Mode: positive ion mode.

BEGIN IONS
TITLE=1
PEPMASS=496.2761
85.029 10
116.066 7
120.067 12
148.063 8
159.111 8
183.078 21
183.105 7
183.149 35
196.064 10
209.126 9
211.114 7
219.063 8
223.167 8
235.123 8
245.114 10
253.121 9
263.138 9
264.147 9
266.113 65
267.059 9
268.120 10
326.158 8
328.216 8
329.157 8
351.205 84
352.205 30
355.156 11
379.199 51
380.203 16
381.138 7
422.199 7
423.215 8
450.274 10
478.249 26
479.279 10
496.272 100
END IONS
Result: Ion C23H38N5O7+, likely [M+H]+ of C23H37N5O7; structure open. Class: Polypeptides. A better scan would help confirm this. Confidence 0.89. Retention time: 2.9 min.
Peak assignments: m/z 85.029 C4H5O2+; m/z 120.067 C4H10NO3+; m/z 148.063 C6H6N5+; m/z 183.149 C10H19N2O+; m/z 211.114 C15H15O+; m/z 235.123 C16H15N2+; m/z 245.114 C10H17N2O5+; m/z 253.121 C17H17O2+; m/z 263.138 C14H19N2O3+; m/z 266.113 C12H16N3O4+; m/z 267.059 C11H11N2O6+; m/z 326.158 C16H24NO6+; m/z 329.157 C16H25O7+; m/z 379.199 C18H27N4O5+; m/z 381.138 C16H21N4O7+; m/z 422.199 C19H28N5O6+ loss of C4H10O; m/z 423.215 C21H31N2O7+ loss of C2H7N3; m/z 450.274 C22H36N5O5+ loss of CH2O2; m/z 496.272 C23H38N5O7+ precursor
Ranked candidates for C23H37N5O7 [M+H]+: CCC(C)C(NC(=O)C1CCCN1C(=O)CNC(=O)C1CCC(=O)N1)C(=O)NC(C(=O)O)C(C)C (in silico), p=12%; CC(C)CC(NC(=O)C1CCCN1C(=O)CNC(=O)C1CCC(=O)N1)C(=O)NC(C(=O)O)C(C)C (in silico), p=3%; not listed, p=85%

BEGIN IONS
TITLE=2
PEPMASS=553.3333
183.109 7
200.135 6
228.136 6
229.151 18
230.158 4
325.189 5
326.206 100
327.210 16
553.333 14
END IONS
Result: [M+H]+ of C26H44N6O7; a weak lead is CCC(C)C(NC(=O)C(N)CC(N)=O)C(=O)N1CCCC1C(=O)N1CCCC1C(=O)NC(CC(C)C)C(=O)O or something close to it. Class: Polypeptides. Confidence 0.52. Retention time: 3.0 min.
Peak assignments: m/z 183.109 C4H15N4O4+; m/z 230.158 C9H20N5O2+; m/z 325.189 C15H25N4O4+; m/z 553.333 C26H45N6O7+ precursor
Ranked candidates for C26H44N6O7 [M+H]+: CCC(C)C(NC(=O)C(N)CC(N)=O)C(=O)N1CCCC1C(=O)N1CCCC1C(=O)NC(CC(C)C)C(=O)O, p=17%; CC(C)CC(NC(=O)C1CCCN1C(=O)C1CCCN1C(=O)C(NC(=O)C(N)CCC(N)=O)C(C)C)C(=O)O (in silico), p=5%; CCC(C)C(NC(=O)C1CCCN1C(=O)C1CCCN1C(=O)C(NC(=O)C(N)CC(N)=O)C(C)CC)C(=O)O (in silico), p=3%; not listed, p=75%

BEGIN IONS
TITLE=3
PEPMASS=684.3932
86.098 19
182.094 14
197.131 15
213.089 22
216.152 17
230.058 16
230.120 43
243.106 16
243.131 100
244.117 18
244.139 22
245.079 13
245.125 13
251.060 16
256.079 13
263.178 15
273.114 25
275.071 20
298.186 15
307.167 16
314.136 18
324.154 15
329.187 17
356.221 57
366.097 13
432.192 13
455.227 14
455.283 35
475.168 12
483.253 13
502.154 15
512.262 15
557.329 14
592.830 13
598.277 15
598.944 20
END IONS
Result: Ion C31H54N7O10+, likely [M+H]+ of C31H53N7O10; structure open. A better scan would help confirm this. Confidence 0.76. Retention time: 2.8 min.
Peak assignments: m/z 182.094 C13H12N+; m/z 197.131 C15H17+; m/z 243.131 C6H19N4O6+; m/z 432.192 C18H30N3O9+; m/z 598.277 C25H40N7O10+ loss of C6H14

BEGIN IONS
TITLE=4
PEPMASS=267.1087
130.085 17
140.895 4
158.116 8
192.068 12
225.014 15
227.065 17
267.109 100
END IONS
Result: Best ion formula, uncertain: C14H16N2NaO2+. This ion alone may not settle the call. Retention time: 2.8 min.

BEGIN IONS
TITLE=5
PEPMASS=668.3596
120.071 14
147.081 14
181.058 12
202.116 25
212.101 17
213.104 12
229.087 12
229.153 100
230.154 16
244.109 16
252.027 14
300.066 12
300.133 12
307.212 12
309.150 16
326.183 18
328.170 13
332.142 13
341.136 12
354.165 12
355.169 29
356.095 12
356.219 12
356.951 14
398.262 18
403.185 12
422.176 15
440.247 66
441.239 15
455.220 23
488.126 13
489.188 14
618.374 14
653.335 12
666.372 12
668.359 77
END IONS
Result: Ion C30H50N7O10+, likely [M+H]+ of C30H49N7O10; structure open. Class: Peptidomimetics. A better scan would help confirm this. Confidence 0.91. Retention time: 2.9 min.
Peak assignments: m/z 147.081 C10H11O+; m/z 213.104 C13H13N2O+; m/z 229.153 C11H21N2O3+; m/z 244.109 C13H14N3O2+; m/z 455.220 C19H31N6O7+; m/z 489.188 C18H29N6O10+; m/z 668.359 C30H50N7O10+ precursor

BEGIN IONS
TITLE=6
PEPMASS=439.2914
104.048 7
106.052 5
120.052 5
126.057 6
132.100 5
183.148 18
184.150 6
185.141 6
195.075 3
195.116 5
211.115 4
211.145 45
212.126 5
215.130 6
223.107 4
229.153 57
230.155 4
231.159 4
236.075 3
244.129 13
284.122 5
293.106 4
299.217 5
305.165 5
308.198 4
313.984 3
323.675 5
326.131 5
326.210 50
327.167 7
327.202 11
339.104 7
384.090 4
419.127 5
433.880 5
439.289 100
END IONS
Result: Best ion formula, uncertain: C22H39N4O5+. Confidence 0.58. Retention time: 2.9 min.
Peak assignments: m/z 104.048 C7H6N+; m/z 183.148 C10H19N2O+; m/z 195.075 C9H11N2O3+; m/z 195.116 C15H15+; m/z 211.145 C11H19N2O2+; m/z 223.107 C11H15N2O3+; m/z 229.153 C11H21N2O3+; m/z 244.129 C10H18N3O4+; m/z 284.122 C12H18N3O5+; m/z 327.167 C14H23N4O5+; m/z 327.202 C15H27N4O4+; m/z 439.289 C22H39N4O5+ precursor
Ranked candidates for C22H38N4O5 [M+H]+: CCC(C)C(N)C(=O)N1CCCC1C(=O)N1CCCC1C(=O)NC(C(=O)O)C(C)CC (in silico), p=5%; CC(C)CC(N)C(=O)N1CCCC1C(=O)N1CCCC1C(=O)NC(CC(C)C)C(=O)O, p=5%; CCC(C)C(NC(=O)C1CCCN1C(=O)C1CCCN1C(=O)C(N)CC(C)C)C(=O)O (in silico), p=3%; not listed, p=87%

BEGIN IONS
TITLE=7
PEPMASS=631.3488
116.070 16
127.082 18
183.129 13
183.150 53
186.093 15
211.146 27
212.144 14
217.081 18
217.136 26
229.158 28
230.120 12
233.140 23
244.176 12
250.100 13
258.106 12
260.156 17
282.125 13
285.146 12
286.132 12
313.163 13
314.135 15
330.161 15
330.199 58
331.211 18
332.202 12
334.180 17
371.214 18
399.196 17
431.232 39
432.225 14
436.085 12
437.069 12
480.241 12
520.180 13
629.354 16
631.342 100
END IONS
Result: Best ion formula, uncertain: C31H47N6O8+. A better scan would help confirm this. Confidence 0.55. Retention time: 3.0 min.
Peak assignments: m/z 116.070 C5H10NO2+; m/z 183.150 C10H19N2O+; m/z 186.093 C12H12NO+; m/z 212.144 C15H18N+; m/z 217.136 C13H17N2O+; m/z 229.158 C16H21O+; m/z 244.176 C10H22N5O2+; m/z 334.180 C22H24NO2+; m/z 431.232 C22H31N4O5+; m/z 432.225 C21H30N5O5+; m/z 631.342 C31H47N6O8+ precursor

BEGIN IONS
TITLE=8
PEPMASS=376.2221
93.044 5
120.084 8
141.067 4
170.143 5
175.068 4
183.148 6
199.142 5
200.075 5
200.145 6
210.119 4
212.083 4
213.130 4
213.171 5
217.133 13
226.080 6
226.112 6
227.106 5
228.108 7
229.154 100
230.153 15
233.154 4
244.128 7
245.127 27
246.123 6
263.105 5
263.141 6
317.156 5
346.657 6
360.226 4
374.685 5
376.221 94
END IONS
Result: Best ion formula, uncertain: C20H30N3O4+. Confidence 0.58. Retention time: 3.0 min.
Peak assignments: m/z 93.044 C5H5N2+; m/z 141.067 C6H9N2O2+; m/z 183.148 C10H19N2O+; m/z 199.142 C10H19N2O2+; m/z 200.145 C14H18N+; m/z 213.130 C15H17O+; m/z 217.133 C13H17N2O+; m/z 226.080 C9H12N3O4+; m/z 227.106 C15H15O2+; m/z 229.154 C11H21N2O3+; m/z 230.153 C15H20NO+; m/z 233.154 C15H21O2+; m/z 244.128 C10H18N3O4+; m/z 245.127 C14H17N2O2+; m/z 246.123 C13H16N3O2+; m/z 263.105 C13H15N2O4+; m/z 376.221 C20H30N3O4+ precursor
Ranked candidates for C20H29N3O4 [M+H]+: Phe-Pro-Ile, CCC(C)C(NC(=O)C1CCCN1C(=O)C(N)Cc1ccccc1)C(=O)O, p=38%; CC(C)C(NC(=O)C1CCN(C(=O)C(N)Cc2ccccc2)CC1)C(=O)O, p=7%; not listed, p=55%

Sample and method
Instrument: maXis
Run type: blank
Study: Staphylococcus healthy skin isolates
MassIVE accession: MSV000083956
